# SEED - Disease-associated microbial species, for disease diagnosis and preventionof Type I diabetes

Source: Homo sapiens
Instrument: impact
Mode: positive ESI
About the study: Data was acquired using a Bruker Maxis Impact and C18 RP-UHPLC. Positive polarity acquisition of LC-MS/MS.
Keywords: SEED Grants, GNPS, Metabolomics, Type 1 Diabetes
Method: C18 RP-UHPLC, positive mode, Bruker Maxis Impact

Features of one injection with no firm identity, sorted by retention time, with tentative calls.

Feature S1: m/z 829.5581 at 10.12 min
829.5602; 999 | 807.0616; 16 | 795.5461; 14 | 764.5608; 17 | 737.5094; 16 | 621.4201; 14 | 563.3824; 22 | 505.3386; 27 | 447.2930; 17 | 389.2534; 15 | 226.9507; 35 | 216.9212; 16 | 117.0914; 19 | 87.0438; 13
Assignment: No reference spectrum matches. No confident formula. Small ions: 87.0438 C4H7O2+.

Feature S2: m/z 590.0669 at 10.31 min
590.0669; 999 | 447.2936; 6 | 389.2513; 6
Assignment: Likely inorganic or metal-containing ion. A better scan would help confirm this.

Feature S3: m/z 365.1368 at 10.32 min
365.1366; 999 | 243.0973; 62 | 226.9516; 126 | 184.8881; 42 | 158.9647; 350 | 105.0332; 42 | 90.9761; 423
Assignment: Best ion formula, uncertain: C20H22NaO5+. A better scan would help confirm this.

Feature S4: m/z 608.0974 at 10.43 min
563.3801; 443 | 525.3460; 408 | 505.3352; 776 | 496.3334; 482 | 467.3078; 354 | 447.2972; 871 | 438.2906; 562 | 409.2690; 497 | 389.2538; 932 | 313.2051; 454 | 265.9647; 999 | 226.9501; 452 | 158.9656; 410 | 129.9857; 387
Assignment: Likely inorganic or metal-containing ion. A better scan would help confirm this.

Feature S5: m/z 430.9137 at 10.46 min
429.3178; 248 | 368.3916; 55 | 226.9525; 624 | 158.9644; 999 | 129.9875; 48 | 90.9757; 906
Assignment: Likely inorganic or metal-containing ion.

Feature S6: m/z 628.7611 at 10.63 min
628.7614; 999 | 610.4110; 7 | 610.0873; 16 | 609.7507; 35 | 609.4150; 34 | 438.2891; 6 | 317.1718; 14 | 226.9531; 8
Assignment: Likely inorganic or metal-containing ion. A better scan would help confirm this.

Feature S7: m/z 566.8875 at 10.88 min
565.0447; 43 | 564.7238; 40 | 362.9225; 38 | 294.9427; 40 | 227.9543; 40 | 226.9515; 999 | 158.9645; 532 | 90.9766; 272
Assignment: Likely inorganic or metal-containing ion.

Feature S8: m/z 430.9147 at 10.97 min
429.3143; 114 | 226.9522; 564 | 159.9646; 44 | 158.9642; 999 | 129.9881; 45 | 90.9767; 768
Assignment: Likely inorganic or metal-containing ion.

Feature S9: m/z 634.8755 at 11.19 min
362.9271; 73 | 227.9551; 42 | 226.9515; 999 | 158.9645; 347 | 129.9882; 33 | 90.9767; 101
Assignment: Likely inorganic or metal-containing ion.

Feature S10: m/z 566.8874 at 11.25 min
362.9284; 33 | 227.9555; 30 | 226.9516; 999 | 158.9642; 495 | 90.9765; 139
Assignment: Likely inorganic or metal-containing ion.

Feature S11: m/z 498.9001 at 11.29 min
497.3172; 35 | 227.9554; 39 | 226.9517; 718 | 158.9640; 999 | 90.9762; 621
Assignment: Probably not a sample metabolite as such: salt cluster ion, C7H3O10F6Na6+.

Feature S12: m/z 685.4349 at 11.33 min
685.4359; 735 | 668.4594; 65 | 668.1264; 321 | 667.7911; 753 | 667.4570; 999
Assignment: The ion is C42H63NaO4P+. This ion alone may not settle the call. Some main peaks are unassigned, so the spectrum may be mixed.

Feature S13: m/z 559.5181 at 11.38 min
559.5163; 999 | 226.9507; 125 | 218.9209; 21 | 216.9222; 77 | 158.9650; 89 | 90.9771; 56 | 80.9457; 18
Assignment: Likely inorganic or metal-containing ion.

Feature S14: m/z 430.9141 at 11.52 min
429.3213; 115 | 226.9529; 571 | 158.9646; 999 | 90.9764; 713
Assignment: Likely inorganic or metal-containing ion.

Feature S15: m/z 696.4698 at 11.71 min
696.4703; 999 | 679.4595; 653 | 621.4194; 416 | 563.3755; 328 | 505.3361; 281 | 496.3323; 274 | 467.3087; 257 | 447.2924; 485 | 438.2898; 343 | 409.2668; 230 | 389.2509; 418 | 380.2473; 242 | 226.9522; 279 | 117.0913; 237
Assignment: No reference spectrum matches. Tentative formulas, best first: C38H66NO10+ (score 0.26, explains 87%).
